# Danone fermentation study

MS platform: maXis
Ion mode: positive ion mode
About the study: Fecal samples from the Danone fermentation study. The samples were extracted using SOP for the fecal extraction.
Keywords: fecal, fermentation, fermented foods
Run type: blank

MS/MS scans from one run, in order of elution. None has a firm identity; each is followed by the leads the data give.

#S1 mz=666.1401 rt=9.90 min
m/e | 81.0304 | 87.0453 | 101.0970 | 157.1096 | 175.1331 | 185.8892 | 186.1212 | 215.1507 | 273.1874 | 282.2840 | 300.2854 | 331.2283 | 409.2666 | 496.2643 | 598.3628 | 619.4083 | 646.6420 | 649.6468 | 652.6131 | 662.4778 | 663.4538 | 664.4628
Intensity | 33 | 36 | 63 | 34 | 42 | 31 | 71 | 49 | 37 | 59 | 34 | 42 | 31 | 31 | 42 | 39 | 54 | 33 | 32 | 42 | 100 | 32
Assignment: Likely inorganic or metal-containing ion. This scan alone may not settle the call. Estimated probability 0.78.

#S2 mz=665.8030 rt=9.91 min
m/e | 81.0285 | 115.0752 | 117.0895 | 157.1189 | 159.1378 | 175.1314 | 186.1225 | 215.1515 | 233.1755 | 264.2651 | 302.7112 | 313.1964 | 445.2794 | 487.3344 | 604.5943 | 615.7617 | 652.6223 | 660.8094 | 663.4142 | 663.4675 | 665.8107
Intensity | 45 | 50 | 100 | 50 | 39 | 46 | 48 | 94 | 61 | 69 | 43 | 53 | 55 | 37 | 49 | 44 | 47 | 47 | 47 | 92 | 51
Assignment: Likely inorganic or metal-containing ion. This scan alone may not settle the call. Estimated probability 0.77.

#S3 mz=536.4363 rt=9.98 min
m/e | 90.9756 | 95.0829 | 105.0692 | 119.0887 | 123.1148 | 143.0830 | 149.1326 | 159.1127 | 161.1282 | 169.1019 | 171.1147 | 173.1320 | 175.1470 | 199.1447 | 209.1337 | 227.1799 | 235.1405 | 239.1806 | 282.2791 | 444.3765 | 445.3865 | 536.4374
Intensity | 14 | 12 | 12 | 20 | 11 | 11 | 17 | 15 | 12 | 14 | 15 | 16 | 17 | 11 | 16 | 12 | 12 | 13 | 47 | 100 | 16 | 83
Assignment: Small ions: 173.1320 C13H17+, 169.1019 C13H13+, 159.1127 C7H15N2O2+, 149.1326 C11H17+, 105.0692 C8H9+.

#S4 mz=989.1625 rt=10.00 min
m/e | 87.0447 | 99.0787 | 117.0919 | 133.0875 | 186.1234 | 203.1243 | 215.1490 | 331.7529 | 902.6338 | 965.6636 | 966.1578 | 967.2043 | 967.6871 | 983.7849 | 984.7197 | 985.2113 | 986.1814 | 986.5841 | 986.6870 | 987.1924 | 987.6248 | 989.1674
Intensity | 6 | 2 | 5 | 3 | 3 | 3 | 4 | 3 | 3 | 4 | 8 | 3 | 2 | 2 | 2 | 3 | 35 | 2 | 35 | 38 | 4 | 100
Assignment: Small ions: 87.0447 C4H7O2+.

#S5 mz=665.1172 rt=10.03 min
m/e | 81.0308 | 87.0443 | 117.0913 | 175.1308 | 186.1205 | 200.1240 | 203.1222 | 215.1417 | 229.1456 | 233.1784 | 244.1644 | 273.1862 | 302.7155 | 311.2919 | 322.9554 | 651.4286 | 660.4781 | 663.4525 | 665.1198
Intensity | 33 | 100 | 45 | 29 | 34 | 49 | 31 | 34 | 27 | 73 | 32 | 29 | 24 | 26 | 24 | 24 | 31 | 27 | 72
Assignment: Small ions: 117.0913 C6H13O2+, 87.0443 C4H7O2+.

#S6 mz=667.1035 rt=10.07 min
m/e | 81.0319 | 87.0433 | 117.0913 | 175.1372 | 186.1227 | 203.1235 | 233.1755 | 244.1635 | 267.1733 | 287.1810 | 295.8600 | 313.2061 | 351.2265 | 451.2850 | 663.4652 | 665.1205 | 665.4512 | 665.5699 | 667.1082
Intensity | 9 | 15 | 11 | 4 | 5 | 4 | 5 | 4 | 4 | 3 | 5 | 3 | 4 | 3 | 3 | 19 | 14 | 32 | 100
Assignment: Likely inorganic or metal-containing ion. This scan alone may not settle the call. Estimated probability 0.78.

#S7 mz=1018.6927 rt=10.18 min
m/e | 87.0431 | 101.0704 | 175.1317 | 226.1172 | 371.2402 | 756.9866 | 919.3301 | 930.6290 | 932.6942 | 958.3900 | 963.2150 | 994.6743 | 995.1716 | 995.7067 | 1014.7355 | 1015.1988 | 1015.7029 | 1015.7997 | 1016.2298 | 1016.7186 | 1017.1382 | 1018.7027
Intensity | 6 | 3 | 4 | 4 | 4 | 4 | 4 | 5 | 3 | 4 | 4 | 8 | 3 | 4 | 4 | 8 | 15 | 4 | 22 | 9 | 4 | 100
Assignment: Precursor loses C3H2O3 to 932.6942. Small ions: 101.0704 C4H9N2O+, 87.0431 C4H7O2+.

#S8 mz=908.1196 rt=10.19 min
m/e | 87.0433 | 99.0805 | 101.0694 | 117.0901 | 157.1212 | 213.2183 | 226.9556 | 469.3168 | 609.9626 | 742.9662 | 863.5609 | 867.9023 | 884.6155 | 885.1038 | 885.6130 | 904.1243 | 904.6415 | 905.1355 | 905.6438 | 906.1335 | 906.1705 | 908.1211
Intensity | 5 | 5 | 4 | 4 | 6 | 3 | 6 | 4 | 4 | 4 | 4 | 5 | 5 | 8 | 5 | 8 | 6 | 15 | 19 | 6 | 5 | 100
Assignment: Small ions: 99.0805 C6H11O+, 87.0433 C4H7O2+.

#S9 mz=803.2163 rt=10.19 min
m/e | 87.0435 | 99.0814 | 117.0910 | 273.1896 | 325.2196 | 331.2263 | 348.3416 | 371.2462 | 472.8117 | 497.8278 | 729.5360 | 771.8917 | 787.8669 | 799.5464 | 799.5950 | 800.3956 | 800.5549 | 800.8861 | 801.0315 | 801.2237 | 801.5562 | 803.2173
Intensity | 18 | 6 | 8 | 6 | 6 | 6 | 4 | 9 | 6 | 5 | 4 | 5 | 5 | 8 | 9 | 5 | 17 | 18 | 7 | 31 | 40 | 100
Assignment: Small ions: 117.0910 C6H13O2+, 87.0435 C4H7O2+.

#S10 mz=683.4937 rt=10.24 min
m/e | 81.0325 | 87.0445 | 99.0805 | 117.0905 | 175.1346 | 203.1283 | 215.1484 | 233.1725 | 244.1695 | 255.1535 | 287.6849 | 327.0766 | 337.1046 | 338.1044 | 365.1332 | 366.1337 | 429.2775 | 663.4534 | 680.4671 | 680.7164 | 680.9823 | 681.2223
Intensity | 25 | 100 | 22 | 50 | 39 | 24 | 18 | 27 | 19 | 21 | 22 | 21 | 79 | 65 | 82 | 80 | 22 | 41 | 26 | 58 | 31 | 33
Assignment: Small ions: 99.0805 C6H11O+, 87.0445 C4H7O2+.

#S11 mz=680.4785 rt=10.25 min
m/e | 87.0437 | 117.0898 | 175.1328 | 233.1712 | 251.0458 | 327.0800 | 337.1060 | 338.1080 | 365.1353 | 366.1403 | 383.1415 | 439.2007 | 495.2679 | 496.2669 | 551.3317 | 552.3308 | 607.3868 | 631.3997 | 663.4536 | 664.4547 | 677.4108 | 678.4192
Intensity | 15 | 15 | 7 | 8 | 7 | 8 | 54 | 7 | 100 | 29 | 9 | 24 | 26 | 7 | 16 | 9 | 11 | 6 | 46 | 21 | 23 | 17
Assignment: Ion formula probably C42H67NO4P+.

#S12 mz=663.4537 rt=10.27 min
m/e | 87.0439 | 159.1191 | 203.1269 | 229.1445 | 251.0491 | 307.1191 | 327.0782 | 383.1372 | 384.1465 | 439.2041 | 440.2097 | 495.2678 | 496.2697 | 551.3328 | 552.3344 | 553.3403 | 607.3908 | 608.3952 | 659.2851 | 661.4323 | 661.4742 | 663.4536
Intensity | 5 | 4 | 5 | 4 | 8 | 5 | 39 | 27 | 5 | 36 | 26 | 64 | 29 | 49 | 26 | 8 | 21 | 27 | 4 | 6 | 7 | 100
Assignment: [M+H]+ of C42H63O4P, probably Tris(2,4-di-tert-butylphenyl)phosphate, CC(C)(C)c1ccc(OP(=O)(Oc2ccc(C(C)(C)C)cc2C(C)(C)C)Oc2ccc(C(C)(C)C)cc2C(C)(C)C)c(C(C)(C)C)c1. Likely class: Organic phosphoric acids and derivatives. Estimated probability 0.81.
Assigned peaks: m/z 663.4536 C42H64O4P+ precursor; m/z 608.3952 C38H57O4P+•; m/z 607.3908 C38H56O4P+; m/z 552.3344 C34H49O4P+•; m/z 495.2678 C30H40O4P+; m/z 440.2097 C26H33O4P+•; m/z 439.2041 C26H32O4P+
Structure candidates for C42H63O4P [M+H]+, most likely first: Tris(2,4-di-tert-butylphenyl)phosphate, CC(C)(C)c1ccc(OP(=O)(Oc2ccc(C(C)(C)C)cc2C(C)(C)C)Oc2ccc(C(C)(C)C)cc2C(C)(C)C)c(C(C)(C)C)c1, p=81%; not listed, p=19%

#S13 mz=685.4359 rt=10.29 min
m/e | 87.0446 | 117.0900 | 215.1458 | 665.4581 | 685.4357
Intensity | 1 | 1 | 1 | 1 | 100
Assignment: Ion formula probably C42H63NaO4P+. This ion alone may not settle the call.

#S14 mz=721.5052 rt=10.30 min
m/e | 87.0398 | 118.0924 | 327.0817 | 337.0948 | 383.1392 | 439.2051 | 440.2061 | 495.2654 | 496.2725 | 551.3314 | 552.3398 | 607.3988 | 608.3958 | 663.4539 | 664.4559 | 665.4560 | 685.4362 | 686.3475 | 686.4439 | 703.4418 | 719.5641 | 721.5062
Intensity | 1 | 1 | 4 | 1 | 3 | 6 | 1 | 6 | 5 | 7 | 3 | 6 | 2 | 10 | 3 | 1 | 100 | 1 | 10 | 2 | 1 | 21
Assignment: Ion formula probably C44H70N2O4P+. This ion alone may not settle the call. Some main peaks are unassigned, so the spectrum may be mixed.

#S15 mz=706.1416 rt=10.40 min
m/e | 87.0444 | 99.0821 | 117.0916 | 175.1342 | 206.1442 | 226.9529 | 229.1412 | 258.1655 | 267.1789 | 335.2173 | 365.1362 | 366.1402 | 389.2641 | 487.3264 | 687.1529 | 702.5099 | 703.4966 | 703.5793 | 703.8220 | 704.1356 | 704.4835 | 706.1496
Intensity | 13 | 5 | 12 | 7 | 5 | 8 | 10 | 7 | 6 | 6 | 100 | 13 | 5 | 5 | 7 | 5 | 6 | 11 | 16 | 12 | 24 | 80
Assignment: Small ions: 117.0916 C6H13O2+, 87.0444 C4H7O2+.

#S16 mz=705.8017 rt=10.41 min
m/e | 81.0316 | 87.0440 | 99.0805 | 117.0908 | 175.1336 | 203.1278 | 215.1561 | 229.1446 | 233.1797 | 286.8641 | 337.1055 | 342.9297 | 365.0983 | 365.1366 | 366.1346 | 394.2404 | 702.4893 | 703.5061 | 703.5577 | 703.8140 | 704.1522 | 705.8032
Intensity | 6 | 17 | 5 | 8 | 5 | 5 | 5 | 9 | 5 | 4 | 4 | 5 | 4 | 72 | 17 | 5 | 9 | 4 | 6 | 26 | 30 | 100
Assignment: Small ions: 99.0805 C6H11O+, 87.0440 C4H7O2+.

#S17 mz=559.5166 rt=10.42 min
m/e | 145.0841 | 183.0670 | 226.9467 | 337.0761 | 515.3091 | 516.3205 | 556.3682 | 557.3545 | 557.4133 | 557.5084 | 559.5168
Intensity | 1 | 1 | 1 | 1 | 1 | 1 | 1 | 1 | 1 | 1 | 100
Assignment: Ion formula C34H68N2NaO2+; adduct and structure open. This ion alone may not settle the call.

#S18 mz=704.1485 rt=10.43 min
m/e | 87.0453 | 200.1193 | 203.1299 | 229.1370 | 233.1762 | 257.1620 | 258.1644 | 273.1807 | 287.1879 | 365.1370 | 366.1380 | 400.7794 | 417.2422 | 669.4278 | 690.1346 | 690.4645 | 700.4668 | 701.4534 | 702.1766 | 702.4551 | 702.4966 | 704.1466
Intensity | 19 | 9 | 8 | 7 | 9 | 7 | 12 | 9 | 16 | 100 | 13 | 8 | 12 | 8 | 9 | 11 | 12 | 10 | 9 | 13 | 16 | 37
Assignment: Tentative formulas, best first: C28H32ClFN3O15+ (58% of fragment height). The first would be C28H31ClFN3O15 as [M+H]+. Under C28H32ClFN3O15+: fragments: 690.1346 C27H30ClFN3O15+, 273.1807 C13H25N2O4+, 258.1644 C17H21FN+, 229.1370 C16H18F+, 203.1299 C10H20ClN2+.

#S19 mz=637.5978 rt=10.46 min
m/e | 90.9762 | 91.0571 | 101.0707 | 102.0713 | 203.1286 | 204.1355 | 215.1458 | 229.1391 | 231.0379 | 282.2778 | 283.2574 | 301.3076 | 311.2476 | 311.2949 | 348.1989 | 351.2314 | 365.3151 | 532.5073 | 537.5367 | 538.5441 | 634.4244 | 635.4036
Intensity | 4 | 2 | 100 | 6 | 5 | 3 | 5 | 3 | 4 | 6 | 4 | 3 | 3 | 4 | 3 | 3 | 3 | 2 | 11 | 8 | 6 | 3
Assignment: Likely inorganic or metal-containing ion. This scan alone may not settle the call. Estimated probability 0.74.

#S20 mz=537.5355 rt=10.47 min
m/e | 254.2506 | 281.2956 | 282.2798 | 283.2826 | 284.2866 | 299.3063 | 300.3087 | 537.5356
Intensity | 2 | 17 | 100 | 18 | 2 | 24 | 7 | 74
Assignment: [M+H]+ of C34H68N2O2; a weak lead is N-[2-(hexadecanoylamino)ethyl]hexadecanamide, CCCCCCCCCCCCCCCC(=O)NCCNC(=O)CCCCCCCCCCCCCCC or something close to it. Likely class: Fatty Acyls. Estimated probability 0.68.
Assigned peaks: m/z 537.5356 C34H69N2O2+ precursor; m/z 299.3063 C18H39N2O+; m/z 282.2798 C18H36NO+; m/z 281.2956 C18H37N2+
Structure candidates for C34H68N2O2 [M+H]+, most likely first: N-[2-(hexadecanoylamino)ethyl]hexadecanamide, CCCCCCCCCCCCCCCC(=O)NCCNC(=O)CCCCCCCCCCCCCCC, p=68%; not listed, p=32%

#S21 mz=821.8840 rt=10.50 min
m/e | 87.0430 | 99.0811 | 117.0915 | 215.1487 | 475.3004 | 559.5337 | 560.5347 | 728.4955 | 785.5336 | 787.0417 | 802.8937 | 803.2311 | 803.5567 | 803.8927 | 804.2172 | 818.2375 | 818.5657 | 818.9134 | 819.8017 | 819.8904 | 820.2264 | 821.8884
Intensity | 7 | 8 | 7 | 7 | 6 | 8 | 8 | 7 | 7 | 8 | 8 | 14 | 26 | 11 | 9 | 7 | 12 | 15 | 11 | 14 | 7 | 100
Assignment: Small ions: 117.0915 C6H13O2+, 99.0811 C6H11O+.

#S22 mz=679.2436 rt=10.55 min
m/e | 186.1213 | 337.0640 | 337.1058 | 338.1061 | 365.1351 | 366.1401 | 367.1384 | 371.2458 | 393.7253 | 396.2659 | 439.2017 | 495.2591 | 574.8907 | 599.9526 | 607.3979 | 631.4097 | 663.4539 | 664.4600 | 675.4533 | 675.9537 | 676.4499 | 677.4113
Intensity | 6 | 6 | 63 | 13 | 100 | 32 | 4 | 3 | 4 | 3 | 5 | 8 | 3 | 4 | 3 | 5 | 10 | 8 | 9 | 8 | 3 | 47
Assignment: Ion formula probably C35H35N8O5S+. This scan alone may not settle the call. Estimated probability 0.73.
Structure candidates for C35H34N8O5S [M+H]+, most likely first: [C-]#[N+]C(=Cc1cc2c(s1)-c1ccc(N(C)CCOC(=O)NCc3ccc(COc4nc(N)nc5nc[nH]c45)cc3)cc1C2(C)C)C(=O)OC, p=13%; COC(=O)C(C#N)=Cc1cc2c(s1)-c1ccc(N(C)CCOC(=O)NCc3ccc(COc4nc(N)nc5nc[nH]c45)cc3)cc1C2(C)C, p=6%; not listed, p=81%
